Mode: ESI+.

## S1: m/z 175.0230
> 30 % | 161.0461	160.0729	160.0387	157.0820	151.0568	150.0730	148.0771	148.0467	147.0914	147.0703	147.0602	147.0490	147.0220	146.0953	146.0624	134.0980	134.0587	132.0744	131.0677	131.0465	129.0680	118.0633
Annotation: Not annotated. Observed at 236 s.

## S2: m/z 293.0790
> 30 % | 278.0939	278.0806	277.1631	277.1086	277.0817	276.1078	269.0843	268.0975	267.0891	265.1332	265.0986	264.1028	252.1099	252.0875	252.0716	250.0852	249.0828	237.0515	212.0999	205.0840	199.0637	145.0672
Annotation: Best ion formula, uncertain: C16H14NaO4+. Observed at 240 s.

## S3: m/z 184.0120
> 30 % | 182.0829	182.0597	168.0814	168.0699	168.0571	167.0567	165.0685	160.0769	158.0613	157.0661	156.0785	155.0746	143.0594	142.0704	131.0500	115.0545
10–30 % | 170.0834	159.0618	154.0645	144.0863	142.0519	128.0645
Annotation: Unassigned. Observed at 245 s.

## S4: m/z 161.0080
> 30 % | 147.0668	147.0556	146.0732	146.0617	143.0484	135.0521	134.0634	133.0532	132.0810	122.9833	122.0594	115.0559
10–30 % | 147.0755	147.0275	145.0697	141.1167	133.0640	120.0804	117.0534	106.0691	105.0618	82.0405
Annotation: Not annotated. Observed at 251 s.

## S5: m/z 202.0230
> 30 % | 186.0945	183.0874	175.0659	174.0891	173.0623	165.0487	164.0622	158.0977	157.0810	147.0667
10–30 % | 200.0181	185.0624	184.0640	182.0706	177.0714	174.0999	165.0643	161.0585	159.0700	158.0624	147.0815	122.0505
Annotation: Unassigned. Observed at 251 s.

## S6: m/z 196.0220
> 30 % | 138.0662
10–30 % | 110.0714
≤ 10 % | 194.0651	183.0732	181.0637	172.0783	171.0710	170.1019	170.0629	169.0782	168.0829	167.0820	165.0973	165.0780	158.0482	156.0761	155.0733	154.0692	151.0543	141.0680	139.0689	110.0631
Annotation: No confident match or formula. Observed at 253 s.

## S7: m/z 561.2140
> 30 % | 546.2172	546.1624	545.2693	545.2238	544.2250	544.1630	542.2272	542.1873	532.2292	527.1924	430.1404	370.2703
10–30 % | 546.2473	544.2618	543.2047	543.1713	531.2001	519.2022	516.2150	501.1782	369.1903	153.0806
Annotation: Losses from the precursor: H2O to 543.2047, C2H2O to 519.2022. Observed at 258 s.

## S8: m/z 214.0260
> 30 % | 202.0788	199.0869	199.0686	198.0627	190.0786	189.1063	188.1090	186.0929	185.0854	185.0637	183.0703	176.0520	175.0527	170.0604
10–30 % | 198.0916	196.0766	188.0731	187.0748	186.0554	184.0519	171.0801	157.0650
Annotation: No annotation. Observed at 259 s.

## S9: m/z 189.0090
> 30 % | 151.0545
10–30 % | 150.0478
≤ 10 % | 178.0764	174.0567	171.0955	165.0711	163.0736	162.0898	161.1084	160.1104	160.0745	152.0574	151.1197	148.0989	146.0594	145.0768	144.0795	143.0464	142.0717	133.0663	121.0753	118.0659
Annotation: Not annotated. Observed at 261 s.

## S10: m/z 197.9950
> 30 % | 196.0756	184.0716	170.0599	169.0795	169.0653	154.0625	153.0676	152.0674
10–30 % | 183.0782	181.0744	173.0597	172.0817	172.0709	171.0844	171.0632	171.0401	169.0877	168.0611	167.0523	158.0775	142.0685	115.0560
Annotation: No annotation. Observed at 262 s.

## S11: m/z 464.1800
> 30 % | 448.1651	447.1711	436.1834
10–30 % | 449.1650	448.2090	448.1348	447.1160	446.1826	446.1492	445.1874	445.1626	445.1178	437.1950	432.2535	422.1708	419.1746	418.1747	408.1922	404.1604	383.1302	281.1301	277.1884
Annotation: Losses from the precursor: C2H2O to 422.1708, CH2O2 to 418.1747. Observed at 263 s.

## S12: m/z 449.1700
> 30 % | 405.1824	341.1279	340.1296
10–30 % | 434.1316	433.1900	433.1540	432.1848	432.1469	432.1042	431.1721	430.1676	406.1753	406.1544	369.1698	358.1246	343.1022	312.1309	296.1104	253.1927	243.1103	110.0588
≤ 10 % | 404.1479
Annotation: Ranked ion formulas (unconfirmed): C17H29N4O8S+, score 0.24. Observed at 269 s.

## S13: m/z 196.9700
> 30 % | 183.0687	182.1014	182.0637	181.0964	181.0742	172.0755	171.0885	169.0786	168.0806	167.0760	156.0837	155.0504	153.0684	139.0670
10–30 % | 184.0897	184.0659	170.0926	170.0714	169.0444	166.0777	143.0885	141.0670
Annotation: Not annotated. Observed at 270 s.

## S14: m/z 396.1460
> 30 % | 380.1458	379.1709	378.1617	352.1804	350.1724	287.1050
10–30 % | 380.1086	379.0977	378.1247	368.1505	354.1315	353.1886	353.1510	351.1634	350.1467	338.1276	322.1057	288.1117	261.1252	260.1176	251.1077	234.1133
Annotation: Losses from the precursor: CO to 368.1505. Observed at 271 s.

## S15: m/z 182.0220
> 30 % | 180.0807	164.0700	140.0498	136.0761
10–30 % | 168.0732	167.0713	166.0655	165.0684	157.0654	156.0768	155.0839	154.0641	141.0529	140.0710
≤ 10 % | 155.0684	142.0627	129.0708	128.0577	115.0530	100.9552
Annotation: No annotation. Observed at 271 s.

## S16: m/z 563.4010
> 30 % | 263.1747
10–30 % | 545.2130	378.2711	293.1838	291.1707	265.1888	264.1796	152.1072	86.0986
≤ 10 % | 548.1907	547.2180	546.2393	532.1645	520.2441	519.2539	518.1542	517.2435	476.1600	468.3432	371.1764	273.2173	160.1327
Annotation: By mass alone: 152.1072 C9H14NO+. Observed at 272 s.

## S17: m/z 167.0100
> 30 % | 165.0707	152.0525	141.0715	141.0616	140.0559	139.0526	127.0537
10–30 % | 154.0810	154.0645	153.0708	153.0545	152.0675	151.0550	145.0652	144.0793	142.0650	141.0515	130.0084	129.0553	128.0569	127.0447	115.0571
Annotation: No confident match or formula. Observed at 282 s.

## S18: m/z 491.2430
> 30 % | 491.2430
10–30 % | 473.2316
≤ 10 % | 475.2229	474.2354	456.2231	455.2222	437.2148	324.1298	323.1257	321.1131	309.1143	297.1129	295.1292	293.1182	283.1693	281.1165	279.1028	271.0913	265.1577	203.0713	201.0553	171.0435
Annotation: Best ion formula, uncertain: C30H35O6+. Observed at 284 s.
Peaks:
171.0435 C11H7O2+
201.0553 C12H9O3+
203.0713 C12H11O3+
279.1028 C18H15O3+
283.1693 C19H23O2+
293.1182 C19H17O3+
297.1129 C18H17O4+
309.1143 C19H17O4+
321.1131 C20H17O4+
455.2222 C30H31O4+ (2 H2O lost)
473.2316 C30H33O5+ (H2O lost)
491.2430 C30H35O6+ (precursor)

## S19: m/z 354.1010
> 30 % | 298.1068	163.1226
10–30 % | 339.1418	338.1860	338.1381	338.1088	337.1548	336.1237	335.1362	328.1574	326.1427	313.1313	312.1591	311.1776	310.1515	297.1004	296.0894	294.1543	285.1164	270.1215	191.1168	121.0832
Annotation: Unknown. Observed at 287 s.

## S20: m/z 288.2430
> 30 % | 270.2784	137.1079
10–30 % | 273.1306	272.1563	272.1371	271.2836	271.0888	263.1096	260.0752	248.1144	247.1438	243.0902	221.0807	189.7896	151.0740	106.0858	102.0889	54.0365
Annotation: By mass alone: 137.1079 C8H13N2+. Observed at 290 s.

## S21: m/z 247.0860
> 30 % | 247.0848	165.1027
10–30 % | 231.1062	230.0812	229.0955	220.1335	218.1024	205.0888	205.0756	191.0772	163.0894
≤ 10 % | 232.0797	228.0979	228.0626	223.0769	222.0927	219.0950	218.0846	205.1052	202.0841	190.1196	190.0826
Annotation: Losses from the precursor: C2H2O to 205.0756. By mass alone: 165.1027 C9H13N2O+. Observed at 292 s.

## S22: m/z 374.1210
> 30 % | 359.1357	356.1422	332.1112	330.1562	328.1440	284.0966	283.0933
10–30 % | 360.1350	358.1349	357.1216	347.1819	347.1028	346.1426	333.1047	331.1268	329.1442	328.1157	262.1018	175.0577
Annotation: Losses from the precursor: C2H2O to 332.1112, CH2O2 to 328.1157. Observed at 297 s.

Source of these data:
Species: Lecanicillium psalliotae
Instrument: Xevo TQ MS
This injection: medium: coffee; strain: H35
Data set: L psaliote H35 pure compared on three substrates
